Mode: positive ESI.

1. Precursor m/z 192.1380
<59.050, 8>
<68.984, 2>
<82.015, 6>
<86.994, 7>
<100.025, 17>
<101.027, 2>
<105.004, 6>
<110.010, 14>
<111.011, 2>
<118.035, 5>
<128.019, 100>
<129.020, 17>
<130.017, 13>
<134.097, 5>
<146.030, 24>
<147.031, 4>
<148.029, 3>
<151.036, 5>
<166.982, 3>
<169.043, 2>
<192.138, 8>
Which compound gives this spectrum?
Best ion formula, uncertain: C12H18NO+. A better scan would help confirm this. Much of the strong signal is not assigned to this ion. Elutes at 2.2 min.

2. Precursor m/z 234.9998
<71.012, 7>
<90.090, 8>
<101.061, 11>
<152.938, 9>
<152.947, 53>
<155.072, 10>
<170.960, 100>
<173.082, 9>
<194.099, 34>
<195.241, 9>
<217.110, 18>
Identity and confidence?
Low-mass fragments fit 71.012 C3H3O2+. Elutes at 6.2 min.

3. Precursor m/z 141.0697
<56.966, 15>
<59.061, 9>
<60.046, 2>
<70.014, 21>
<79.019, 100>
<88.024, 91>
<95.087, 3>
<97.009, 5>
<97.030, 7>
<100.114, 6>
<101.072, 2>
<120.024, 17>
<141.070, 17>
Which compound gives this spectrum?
Unknown. Elutes at 6.7 min.

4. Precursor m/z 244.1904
<69.071, 7> <C5H9+ (C8H17NO3 lost)>
<81.071, 11> <C6H9+ (C7H17NO3 lost)>
<83.087, 13> <C6H11+ (C7H15NO3 lost)>
<90.978, 21>
<93.071, 8> <C7H9+ (C6H17NO3 lost)>
<95.087, 8> <C7H11+ (C6H15NO3 lost)>
<100.113, 13> <C6H14N+ (C7H12O3 lost)>
<107.087, 10> <C8H11+ (C5H15NO3 lost)>
<112.911, 7>
<121.103, 10> <C9H13+ (C4H13NO3 lost)>
<140.862, 5>
<156.177, 7> <C10H22N+ (C3H4O3 lost)>
<159.833, 6>
<163.151, 26>
<173.134, 10> <C13H17+ (H9NO3 lost)>
<180.178, 27>
<188.213, 6>
<226.180, 100> <C13H24NO2+ (H2O lost)>
<227.185, 12>
Best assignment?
[M+H]+ of C13H25NO3; probably N-Undecanoylglycine, CCCCCCCCCCC(=O)NCC(=O)O or a near isomer. Elutes at 8.1 min.
Structure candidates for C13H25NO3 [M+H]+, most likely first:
- N-Undecanoylglycine, CCCCCCCCCCC(=O)NCC(=O)O: 0.83
- something else: 0.17

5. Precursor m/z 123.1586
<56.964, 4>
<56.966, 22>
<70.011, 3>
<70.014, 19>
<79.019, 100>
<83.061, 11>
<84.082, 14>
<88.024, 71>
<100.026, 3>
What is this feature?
Unassigned. Elutes at 6.8 min.

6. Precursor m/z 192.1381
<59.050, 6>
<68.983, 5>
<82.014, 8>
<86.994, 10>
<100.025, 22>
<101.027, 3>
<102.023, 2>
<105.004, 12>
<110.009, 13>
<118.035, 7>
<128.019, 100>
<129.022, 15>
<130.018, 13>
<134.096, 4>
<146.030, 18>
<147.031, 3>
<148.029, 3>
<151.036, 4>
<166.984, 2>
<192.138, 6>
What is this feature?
Ion formula C12H18NO+; adduct and structure open. A better scan would help confirm this. Much of the strong signal is not assigned to this ion. Elutes at 2.7 min.

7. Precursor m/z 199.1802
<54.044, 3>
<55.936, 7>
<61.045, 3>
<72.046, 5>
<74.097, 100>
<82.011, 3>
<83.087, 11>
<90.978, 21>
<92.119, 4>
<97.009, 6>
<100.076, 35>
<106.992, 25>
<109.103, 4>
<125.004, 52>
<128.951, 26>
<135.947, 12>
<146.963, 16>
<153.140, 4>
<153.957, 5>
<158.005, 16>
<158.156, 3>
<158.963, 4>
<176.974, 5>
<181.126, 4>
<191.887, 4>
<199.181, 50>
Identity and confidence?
Ion C11H23N2O+, likely [M+H]+ of C11H22N2O; structure open. Elutes at 3.0 min.

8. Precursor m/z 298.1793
<84.961, 8>
<89.060, 5>
<98.097, 100> <C6H12N+>
<99.101, 5>
<109.052, 4>
<138.823, 4>
<158.929, 8>
<176.940, 6>
<204.936, 5>
<232.928, 26>
<238.161, 7> <C17H20N+ (H5NaO2 lost)>
<250.942, 16>
<258.849, 4>
<284.172, 4>
<298.179, 45> <precursor>
Which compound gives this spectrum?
Ion C17H25NNaO2+, likely [M+Na]+ of C17H25NO2; structure open. This ion alone may not settle the call. Elutes at 6.9 min.

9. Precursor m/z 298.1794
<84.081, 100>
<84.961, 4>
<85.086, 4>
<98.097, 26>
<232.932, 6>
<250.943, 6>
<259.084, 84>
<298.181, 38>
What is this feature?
Low-mass fragments fit 98.097 C6H12N+, 84.081 C5H10N+. Possible markers: 84.081 (lysine or pipecolate immonium). Elutes at 7.7 min.

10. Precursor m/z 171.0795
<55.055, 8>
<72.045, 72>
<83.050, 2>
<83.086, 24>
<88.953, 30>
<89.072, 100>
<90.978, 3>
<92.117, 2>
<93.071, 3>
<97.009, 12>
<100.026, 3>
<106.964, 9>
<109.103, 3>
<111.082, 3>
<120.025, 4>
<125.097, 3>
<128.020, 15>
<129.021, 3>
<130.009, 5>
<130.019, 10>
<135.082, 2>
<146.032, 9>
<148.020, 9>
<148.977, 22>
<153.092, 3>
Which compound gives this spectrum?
Low-mass fragments fit 83.086 C6H11+, 55.055 C4H7+. Elutes at 6.8 min.

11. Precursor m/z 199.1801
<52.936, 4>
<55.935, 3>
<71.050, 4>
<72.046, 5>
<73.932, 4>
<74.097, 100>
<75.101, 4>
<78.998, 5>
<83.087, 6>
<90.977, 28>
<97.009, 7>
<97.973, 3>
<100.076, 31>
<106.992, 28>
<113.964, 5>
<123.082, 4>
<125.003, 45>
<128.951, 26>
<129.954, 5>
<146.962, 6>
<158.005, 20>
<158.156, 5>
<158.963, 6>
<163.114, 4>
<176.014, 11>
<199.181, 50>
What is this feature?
Ion C11H23N2O+, likely [M+H]+ of C11H22N2O; structure open. Elutes at 4.9 min.

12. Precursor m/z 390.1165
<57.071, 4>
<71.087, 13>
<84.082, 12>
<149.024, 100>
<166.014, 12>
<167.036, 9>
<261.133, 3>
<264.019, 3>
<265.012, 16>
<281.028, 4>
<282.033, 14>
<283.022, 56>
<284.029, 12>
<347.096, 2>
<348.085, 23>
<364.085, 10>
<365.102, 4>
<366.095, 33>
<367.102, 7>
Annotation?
Low-mass fragments fit 84.082 C5H10N+, 71.087 C5H11+. Elutes at 6.8 min.

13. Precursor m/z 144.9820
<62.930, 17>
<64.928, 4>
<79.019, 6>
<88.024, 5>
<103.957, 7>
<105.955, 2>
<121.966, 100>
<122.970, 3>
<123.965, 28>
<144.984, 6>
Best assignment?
Reads as inorganic or metal-containing ion. Elutes at 4.7 min.

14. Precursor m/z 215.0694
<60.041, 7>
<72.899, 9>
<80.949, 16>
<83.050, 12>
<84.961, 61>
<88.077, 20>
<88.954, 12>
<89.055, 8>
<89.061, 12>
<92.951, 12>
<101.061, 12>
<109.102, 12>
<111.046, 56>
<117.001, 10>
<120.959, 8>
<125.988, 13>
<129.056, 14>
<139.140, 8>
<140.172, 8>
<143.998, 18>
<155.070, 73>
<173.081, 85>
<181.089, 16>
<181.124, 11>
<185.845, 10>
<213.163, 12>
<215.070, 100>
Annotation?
Low-mass fragments fit 111.046 C6H7O2+, 89.061 C4H9O2+, 88.077 C4H10NO+. Elutes at 0.8 min.

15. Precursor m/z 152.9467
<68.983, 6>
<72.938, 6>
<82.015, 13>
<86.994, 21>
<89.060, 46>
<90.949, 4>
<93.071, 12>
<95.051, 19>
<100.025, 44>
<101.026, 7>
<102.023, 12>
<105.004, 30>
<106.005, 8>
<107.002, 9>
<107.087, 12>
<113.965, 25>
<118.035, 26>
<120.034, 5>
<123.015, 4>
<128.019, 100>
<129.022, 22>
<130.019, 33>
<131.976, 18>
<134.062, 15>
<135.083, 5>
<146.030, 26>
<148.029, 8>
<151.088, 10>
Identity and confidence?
Not annotated. Elutes at 0.8 min.

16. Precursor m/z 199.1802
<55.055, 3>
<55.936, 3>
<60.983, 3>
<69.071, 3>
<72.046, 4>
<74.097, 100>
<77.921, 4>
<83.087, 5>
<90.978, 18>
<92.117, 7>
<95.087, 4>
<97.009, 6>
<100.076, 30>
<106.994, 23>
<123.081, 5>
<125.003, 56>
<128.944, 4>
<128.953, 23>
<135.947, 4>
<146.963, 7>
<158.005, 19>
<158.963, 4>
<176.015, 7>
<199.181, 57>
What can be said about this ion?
Ion C11H23N2O+, likely [M+H]+ of C11H22N2O; structure open. Elutes at 5.4 min.

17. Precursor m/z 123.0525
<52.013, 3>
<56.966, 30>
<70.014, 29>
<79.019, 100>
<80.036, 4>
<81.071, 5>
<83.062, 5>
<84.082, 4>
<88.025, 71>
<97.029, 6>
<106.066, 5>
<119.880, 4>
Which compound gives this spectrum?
Low-mass fragments fit 83.062 C4H7N2+. Elutes at 6.8 min.

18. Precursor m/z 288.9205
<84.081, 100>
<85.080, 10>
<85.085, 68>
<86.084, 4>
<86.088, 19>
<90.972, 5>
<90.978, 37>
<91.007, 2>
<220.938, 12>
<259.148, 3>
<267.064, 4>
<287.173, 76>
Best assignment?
Reads as inorganic or metal-containing ion. A better scan would help confirm this. Elutes at 6.8 min.

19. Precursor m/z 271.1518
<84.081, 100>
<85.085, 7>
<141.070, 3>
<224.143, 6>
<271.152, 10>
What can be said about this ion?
Low-mass fragments fit 84.081 C5H10N+. Possible markers: 84.081 (lysine or pipecolate immonium). Elutes at 5.5 min.

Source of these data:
Species named by the depositors: Law enforcement seizures, Powder
Extract: methanol
Material: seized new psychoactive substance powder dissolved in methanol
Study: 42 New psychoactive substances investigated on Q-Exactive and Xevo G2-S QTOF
